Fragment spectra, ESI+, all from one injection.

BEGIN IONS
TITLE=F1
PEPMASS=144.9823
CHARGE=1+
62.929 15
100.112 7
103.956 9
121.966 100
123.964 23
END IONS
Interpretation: Reads as inorganic or metal-containing ion. Observed at 5.3 min.

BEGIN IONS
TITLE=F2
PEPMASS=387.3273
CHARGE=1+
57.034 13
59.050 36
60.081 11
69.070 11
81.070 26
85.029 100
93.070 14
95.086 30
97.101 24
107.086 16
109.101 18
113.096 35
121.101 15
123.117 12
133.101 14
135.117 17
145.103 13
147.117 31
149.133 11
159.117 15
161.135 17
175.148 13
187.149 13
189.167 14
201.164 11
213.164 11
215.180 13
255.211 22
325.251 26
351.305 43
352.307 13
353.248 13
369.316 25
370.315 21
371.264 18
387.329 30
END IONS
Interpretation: Mass differences fit H2O to 369.316, 2 H2O to 351.305. Low-mass fragments fit 159.117 C12H15+, 149.133 C11H17+, 147.117 C11H15+, 135.117 C10H15+, 133.101 C10H13+, 123.117 C9H15+, 121.101 C9H13+, 109.101 C8H13+, 107.086 C8H11+, 97.101 C7H13+, 95.086 C7H11+, 93.070 C7H9+, 85.029 C4H5O2+, 81.070 C6H9+, 69.070 C5H9+, 60.081 C3H10N+, 59.050 C3H7O+, 57.034 C3H5O+. Observed at 5.1 min.

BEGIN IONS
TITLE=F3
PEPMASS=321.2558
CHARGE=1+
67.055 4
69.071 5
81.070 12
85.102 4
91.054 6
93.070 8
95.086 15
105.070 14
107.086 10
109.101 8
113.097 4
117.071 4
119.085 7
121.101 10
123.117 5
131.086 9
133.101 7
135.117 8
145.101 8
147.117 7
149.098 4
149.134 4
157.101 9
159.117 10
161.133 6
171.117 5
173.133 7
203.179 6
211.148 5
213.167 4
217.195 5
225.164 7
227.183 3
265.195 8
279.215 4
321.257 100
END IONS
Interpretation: Best ion formula, uncertain: C24H33+. Observed at 5.0 min.
Peak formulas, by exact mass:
- 321.257 precursor
- 265.195 C20H25+
- 225.164 C17H21+
- 217.195 C16H25+
- 211.148 C16H19+
- 203.179 C15H23+
- 173.133 C13H17+
- 171.117 C13H15+
- 161.133 C12H17+
- 159.117 C12H15+
- 157.101 C12H13+
- 147.117 C11H15+
- 145.101 C11H13+
- 135.117 C10H15+
- 133.101 C10H13+
- 131.086 C10H11+
- 123.117 C9H15+
- 121.101 C9H13+
- 119.085 C9H11+
- 109.101 C8H13+
- 107.086 C8H11+
- 105.070 C8H9+
- 95.086 C7H11+
- 93.070 C7H9+
- 91.054 C7H7+
- 85.102 C6H13+
- 81.070 C6H9+
- 69.071 C5H9+
- 67.055 C5H7+

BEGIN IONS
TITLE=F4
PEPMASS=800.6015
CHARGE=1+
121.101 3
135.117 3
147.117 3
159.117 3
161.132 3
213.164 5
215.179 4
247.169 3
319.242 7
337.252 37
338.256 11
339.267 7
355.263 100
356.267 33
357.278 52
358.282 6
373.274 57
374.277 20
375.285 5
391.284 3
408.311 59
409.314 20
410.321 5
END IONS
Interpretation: Best ion formula, uncertain: C48H82NO8+. Another ion of the same compound would help confirm this. Observed at 5.0 min.
Peak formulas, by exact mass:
- 408.311 C24H42NO4+
- 373.274 C24H37O3+
- 357.278 C24H37O2+
- 355.263 C24H35O2+
- 339.267 C24H35O+
- 337.252 C24H33O+
- 319.242 C24H31+
- 213.164 C16H21+

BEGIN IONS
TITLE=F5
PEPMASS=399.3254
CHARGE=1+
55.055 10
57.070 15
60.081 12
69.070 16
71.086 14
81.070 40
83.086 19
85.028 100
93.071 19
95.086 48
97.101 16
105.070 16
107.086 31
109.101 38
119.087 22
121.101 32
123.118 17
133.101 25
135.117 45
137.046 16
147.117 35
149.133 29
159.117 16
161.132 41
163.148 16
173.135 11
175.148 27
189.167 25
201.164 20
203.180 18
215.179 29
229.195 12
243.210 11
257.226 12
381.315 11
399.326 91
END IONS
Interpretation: Ion C27H43O2+, likely [M+H-2H2O]+ of C27H46O4; structure open. Class: Steroids and steroid derivatives. Observed at 5.3 min.
Peak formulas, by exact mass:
- 399.326 precursor
- 381.315 C27H41O+
- 257.226 C19H29+
- 243.210 C18H27+
- 229.195 C17H25+
- 215.179 C16H23+
- 203.180 C15H23+
- 201.164 C15H21+
- 175.148 C13H19+
- 163.148 C12H19+
- 161.132 C12H17+
- 159.117 C12H15+
- 149.133 C11H17+
- 147.117 C11H15+
- 135.117 C10H15+
- 133.101 C10H13+
- 121.101 C9H13+
- 109.101 C8H13+
- 107.086 C8H11+
- 105.070 C8H9+
- 97.101 C7H13+
- 95.086 C7H11+
- 93.071 C7H9+
- 85.028 C4H5O2+
- 83.086 C6H11+
- 81.070 C6H9+
- 71.086 C5H11+
- 69.070 C5H9+
- 57.070 C4H9+
- 55.055 C4H7+
Ranked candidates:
- 20% 3beta,7beta-Dihydroxy-5beta-cholestan-26-oic acid, CC(CCCC(C)C1CCC2C3C(O)CC4CC(O)CCC4(C)C3CCC12C)C(=O)O as [M+H-2H2O]+
- 20% 3-hydroxy-5-cholestenoic acid, CC(CCCC(C)C1CCC2C3CC=C4CC(O)CCC4(C)C3CCC12C)C(=O)O as [M+H-H2O]+
- 60% none of these

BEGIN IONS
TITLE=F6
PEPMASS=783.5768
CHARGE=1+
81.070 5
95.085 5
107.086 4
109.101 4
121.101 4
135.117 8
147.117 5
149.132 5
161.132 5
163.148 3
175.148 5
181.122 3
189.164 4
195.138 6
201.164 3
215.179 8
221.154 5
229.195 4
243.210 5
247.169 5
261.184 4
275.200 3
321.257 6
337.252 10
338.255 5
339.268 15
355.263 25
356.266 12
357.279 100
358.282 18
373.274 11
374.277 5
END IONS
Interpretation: [M+H]+ of C48H78O8; a weak lead is CC(CCC(=O)O)C1CCC2C3C(O)CC4CC(OC(=O)CCC(C)C5CCC6C7C(O)CC8CC(O)CCC8(C)C7CC(O)C56C)CCC4(C)C3CCC12C or something close to it. Observed at 5.1 min.
Peak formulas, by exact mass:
- 373.274 C24H37O3+
- 357.279 C24H37O2+
- 355.263 C24H35O2+
- 339.268 C24H35O+
- 337.252 C24H33O+
- 321.257 C24H33+
- 247.169 C16H23O2+
- 243.210 C18H27+
- 229.195 C17H25+
- 221.154 C14H21O2+
- 215.179 C16H23+
- 195.138 C12H19O2+
- 189.164 C14H21+
- 175.148 C13H19+
- 161.132 C12H17+
- 149.132 C11H17+
- 147.117 C11H15+
- 135.117 C10H15+
- 121.101 C9H13+
- 95.085 C7H11+
- 81.070 C6H9+
Ranked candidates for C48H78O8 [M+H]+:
- 38% CC(CCC(=O)O)C1CCC2C3C(O)CC4CC(OC(=O)CCC(C)C5CCC6C7C(O)CC8CC(O)CCC8(C)C7CC(O)C56C)CCC4(C)C3CCC12C
- 10% CC(CCC(=O)OC1CCC2(C)C(C1)CC(O)C1C2CC(O)C2(C)C(C(C)CCC(=O)O)CCC12)C1CCC2C3CCC4CC(O)CCC4(C)C3CC(O)C12C
- 7% CC(CCC(=O)OC1CCC2(C)C(C1)CC(O)C1C2CC(O)C2(C)C(C(C)CCC(=O)O)CCC12)C1CCC2C3C(O)CC4CC(O)CCC4(C)C3CCC12C
- 45% none of these

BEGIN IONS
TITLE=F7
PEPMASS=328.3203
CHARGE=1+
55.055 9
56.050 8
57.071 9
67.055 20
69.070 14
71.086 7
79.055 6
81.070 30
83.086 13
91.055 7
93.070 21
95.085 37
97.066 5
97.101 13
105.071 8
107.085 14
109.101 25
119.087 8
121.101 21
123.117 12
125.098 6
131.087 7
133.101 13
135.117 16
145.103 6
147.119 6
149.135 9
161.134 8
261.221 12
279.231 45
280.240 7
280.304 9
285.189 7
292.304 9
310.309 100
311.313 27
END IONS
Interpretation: Ion C20H42NO2+, likely [M+H]+ of C20H41NO2; structure open. Observed at 5.2 min.
Peak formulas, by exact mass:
- 310.309 C20H40NO+
- 135.117 C10H15+
- 133.101 C10H13+
- 123.117 C9H15+
- 121.101 C9H13+
- 109.101 C8H13+
- 107.085 C8H11+
- 97.101 C7H13+
- 97.066 C6H9O+
- 95.085 C7H11+
- 93.070 C7H9+
- 91.055 C7H7+
- 83.086 C6H11+
- 81.070 C6H9+
- 79.055 C6H7+
- 71.086 C5H11+
- 69.070 C5H9+
- 67.055 C5H7+
- 57.071 C4H9+
- 56.050 C3H6N+
- 55.055 C4H7+

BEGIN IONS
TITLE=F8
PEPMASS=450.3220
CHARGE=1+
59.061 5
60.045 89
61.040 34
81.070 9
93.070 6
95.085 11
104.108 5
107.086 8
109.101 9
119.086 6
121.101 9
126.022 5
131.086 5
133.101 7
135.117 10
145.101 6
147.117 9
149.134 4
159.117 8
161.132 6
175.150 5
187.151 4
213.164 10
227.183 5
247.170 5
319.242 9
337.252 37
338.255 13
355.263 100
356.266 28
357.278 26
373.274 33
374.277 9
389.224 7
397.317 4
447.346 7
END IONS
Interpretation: Best ion formula, uncertain: C26H44NO5+. Observed at 5.1 min.
Peak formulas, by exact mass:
- 373.274 C24H37O3+
- 357.278 C24H37O2+
- 355.263 C24H35O2+
- 337.252 C24H33O+
- 319.242 C24H31+
- 247.170 C16H23O2+
- 213.164 C16H21+
- 161.132 C12H17+
- 159.117 C12H15+
- 147.117 C11H15+
- 145.101 C11H13+
- 135.117 C10H15+
- 133.101 C10H13+
- 131.086 C10H11+
- 121.101 C9H13+
- 119.086 C9H11+
- 109.101 C8H13+
- 107.086 C8H11+
- 95.085 C7H11+
- 93.070 C7H9+
- 81.070 C6H9+

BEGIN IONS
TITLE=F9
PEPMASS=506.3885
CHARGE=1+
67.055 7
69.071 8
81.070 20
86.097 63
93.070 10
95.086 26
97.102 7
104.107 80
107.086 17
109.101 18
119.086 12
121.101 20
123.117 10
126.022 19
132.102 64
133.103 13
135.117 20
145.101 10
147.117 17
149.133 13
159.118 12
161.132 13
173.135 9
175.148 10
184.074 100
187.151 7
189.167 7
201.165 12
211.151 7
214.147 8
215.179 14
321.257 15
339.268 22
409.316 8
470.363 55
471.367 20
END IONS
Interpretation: Low-mass fragments fit 161.132 C12H17+, 159.118 C12H15+, 149.133 C11H17+, 147.117 C11H15+, 145.101 C11H13+, 135.117 C10H15+, 123.117 C9H15+, 121.101 C9H13+, 119.086 C9H11+, 109.101 C8H13+, 107.086 C8H11+, 104.107 C5H14NO+, 97.102 C7H13+, 95.086 C7H11+, 93.070 C7H9+, 86.097 C5H12N+, 81.070 C6H9+, 69.071 C5H9+, 67.055 C5H7+. Observed at 5.1 min.

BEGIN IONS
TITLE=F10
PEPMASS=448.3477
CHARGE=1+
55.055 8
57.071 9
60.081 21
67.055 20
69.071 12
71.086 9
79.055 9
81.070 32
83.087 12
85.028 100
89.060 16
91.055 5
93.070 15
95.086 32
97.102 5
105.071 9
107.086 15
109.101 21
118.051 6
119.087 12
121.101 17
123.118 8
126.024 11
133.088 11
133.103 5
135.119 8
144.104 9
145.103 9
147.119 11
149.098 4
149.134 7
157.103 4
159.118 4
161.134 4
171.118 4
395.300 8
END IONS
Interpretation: Low-mass fragments fit 121.101 C9H13+, 118.051 C4H8NO3+, 109.101 C8H13+, 107.086 C8H11+, 95.086 C7H11+, 93.070 C7H9+, 89.060 C4H9O2+, 85.028 C4H5O2+, 83.087 C6H11+, 81.070 C6H9+, 79.055 C6H7+, 71.086 C5H11+, 69.071 C5H9+, 67.055 C5H7+, 60.081 C3H10N+, 57.071 C4H9+, 55.055 C4H7+. Observed at 5.2 min.

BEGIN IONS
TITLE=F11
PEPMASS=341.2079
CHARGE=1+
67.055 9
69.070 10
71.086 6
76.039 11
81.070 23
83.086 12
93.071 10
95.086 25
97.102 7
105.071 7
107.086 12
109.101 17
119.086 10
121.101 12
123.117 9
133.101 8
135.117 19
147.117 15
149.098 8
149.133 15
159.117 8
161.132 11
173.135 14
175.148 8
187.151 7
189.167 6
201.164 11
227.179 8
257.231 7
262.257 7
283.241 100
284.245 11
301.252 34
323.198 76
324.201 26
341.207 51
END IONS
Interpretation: Ion C20H30NaO3+, likely [M+Na]+ of C20H30O3; structure open. A better scan would help confirm this. Observed at 5.2 min.
Peak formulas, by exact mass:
- 341.207 precursor
- 323.198 C20H28NaO2+
- 227.179 C17H23+
- 201.164 C15H21+
- 175.148 C13H19+
- 161.132 C12H17+
- 159.117 C12H15+
- 149.133 C11H17+
- 147.117 C11H15+
- 135.117 C10H15+
- 133.101 C10H13+
- 123.117 C9H15+
- 121.101 C9H13+
- 119.086 C9H11+
- 109.101 C8H13+
- 107.086 C8H11+
- 97.102 C7H13+
- 95.086 C7H11+
- 93.071 C7H9+
- 83.086 C6H11+
- 81.070 C6H9+
- 71.086 C5H11+
- 69.070 C5H9+
- 67.055 C5H7+
Ranked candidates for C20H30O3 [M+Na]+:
- 5% 12-Hydroxyabietic acid, CC(C)C1=CC2=CCC3C(C)(C(=O)O)CCCC3(C)C2CC1O
- 5% (Ent-7alpha)-7-Hydroxy-8(14),15-pimaradien-19-oic acid, C=CC1(C)C=C2C(O)CC3C(C)(C(=O)O)CCCC3(C)C2CC1
- 90% none of these

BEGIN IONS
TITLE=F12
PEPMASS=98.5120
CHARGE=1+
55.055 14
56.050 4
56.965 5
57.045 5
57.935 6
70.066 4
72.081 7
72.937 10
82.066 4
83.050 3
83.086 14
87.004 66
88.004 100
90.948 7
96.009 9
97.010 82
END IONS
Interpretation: Unknown. Observed at 5.3 min.

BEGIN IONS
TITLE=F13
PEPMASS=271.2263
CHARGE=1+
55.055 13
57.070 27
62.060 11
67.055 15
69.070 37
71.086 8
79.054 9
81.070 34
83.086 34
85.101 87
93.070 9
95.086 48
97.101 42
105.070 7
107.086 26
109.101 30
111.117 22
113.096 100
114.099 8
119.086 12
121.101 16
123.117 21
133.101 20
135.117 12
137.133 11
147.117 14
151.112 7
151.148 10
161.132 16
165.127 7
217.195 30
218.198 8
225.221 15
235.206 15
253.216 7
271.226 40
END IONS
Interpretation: Ion C16H31O3+, likely [M+H]+ of C16H30O3; structure open. Observed at 5.3 min.
Peak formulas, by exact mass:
- 271.226 precursor
- 253.216 C16H29O2+
- 235.206 C16H27O+
- 225.221 C15H29O+
- 217.195 C16H25+
- 151.148 C11H19+
- 147.117 C11H15+
- 137.133 C10H17+
- 135.117 C10H15+
- 133.101 C10H13+
- 123.117 C9H15+
- 121.101 C9H13+
- 119.086 C9H11+
- 113.096 C7H13O+
- 111.117 C8H15+
- 109.101 C8H13+
- 107.086 C8H11+
- 105.070 C8H9+
- 97.101 C7H13+
- 95.086 C7H11+
- 93.070 C7H9+
- 85.101 C6H13+
- 83.086 C6H11+
- 81.070 C6H9+
- 79.054 C6H7+
- 71.086 C5H11+
- 69.070 C5H9+
- 67.055 C5H7+
- 57.070 C4H9+
- 55.055 C4H7+

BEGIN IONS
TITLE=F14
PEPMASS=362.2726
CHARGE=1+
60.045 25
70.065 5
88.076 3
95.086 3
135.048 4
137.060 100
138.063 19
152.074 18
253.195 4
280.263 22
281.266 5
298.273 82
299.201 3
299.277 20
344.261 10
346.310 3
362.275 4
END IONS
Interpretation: Ion C19H40NO3S+, likely [M+H]+ of C19H39NO3S; structure open. A better scan would help confirm this. Observed at 5.1 min.
Peak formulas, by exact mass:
- 362.275 precursor
- 344.261 C19H38NO2S+
- 298.273 C18H36NO2+
- 280.263 C18H34NO+
- 152.074 C5H14NO2S+
- 137.060 C8H9O2+
- 135.048 C5H11O2S+
- 70.065 C4H8N+
- 60.045 C2H6NO+

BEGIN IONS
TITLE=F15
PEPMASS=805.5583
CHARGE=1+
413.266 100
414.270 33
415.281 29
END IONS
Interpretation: [M+Na]+ of C48H78O8; a weak lead is CC(CCC(=O)O)C1CCC2C3C(O)CC4CC(OC(=O)CCC(C)C5CCC6C7C(O)CC8CC(O)CCC8(C)C7CC(O)C56C)CCC4(C)C3CCC12C or something close to it. Another ion of the same compound would help confirm this. Observed at 5.1 min.
Peak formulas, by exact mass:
- 415.281 C24H40NaO4+

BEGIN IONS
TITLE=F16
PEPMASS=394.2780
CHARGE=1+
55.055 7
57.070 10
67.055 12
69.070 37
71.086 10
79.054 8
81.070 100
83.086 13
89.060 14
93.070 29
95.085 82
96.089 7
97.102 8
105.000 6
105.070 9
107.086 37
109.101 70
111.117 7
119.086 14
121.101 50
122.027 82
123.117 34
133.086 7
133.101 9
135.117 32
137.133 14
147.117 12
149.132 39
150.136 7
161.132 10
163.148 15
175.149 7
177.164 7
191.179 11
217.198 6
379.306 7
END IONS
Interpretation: Tentatively S-geranylgeranyl-cysteine, CC(C)=CCCC(C)=CCCC(C)=CCCC(C)=CCSCC(N)C(=O)O (C23H39NO2S, [M+H]+). Class: Prenol lipids. Observed at 5.2 min.
Peak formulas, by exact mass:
- 217.198 C13H29S+
- 191.179 C14H23+
- 177.164 C13H21+
- 175.149 C13H19+
- 163.148 C12H19+
- 161.132 C12H17+
- 149.132 C11H17+
- 147.117 C11H15+
- 137.133 C10H17+
- 135.117 C10H15+
- 133.101 C10H13+
- 123.117 C9H15+
- 122.027 C3H8NO2S+
- 121.101 C9H13+
- 119.086 C9H11+
- 111.117 C8H15+
- 109.101 C8H13+
- 107.086 C8H11+
- 105.070 C8H9+
- 105.000 C3H5O2S+
- 97.102 C7H13+
- 95.085 C7H11+
- 93.070 C7H9+
- 83.086 C6H11+
- 81.070 C6H9+
- 79.054 C6H7+
- 71.086 C5H11+
- 69.070 C5H9+
- 67.055 C5H7+
- 57.070 C4H9+
- 55.055 C4H7+
Ranked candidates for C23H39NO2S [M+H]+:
- 58% S-geranylgeranyl-cysteine, CC(C)=CCCC(C)=CCCC(C)=CCCC(C)=CCSCC(N)C(=O)O
- 6% CC(C)=CCCC(C)=CCC(C=C(C)CCC=C(C)C)SCC(N)C(=O)O
- 5% CC(C)=CCCC(C)=CCCC(C)=CCCC(C)=CCNC(CS)C(=O)O
- 3% CC(C)=CCCC(C)=CCCC(C)=CCCC(C)=CCOC(=O)C(N)CS
- 28% none of these

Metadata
Organism: Mus musculus
MS platform: Q-Exactive
Preparation in this study: Fecal pellets extracted with 50/50 water/methanol; LC-MS/MS on a Q-Exactive.
Material: feces
Genotype: LDLR knockout
Extract: 50/50 water/methanol
Treatment: room air control
Dose: 8 weeks
Cage: 3
Latitude and longitude as deposited: 32.84 N, 117.26 W
Setting: On counter
Time: collection 2
Medium: high-fat diet
Dataset: Mouse Fecal Metabolites
Repository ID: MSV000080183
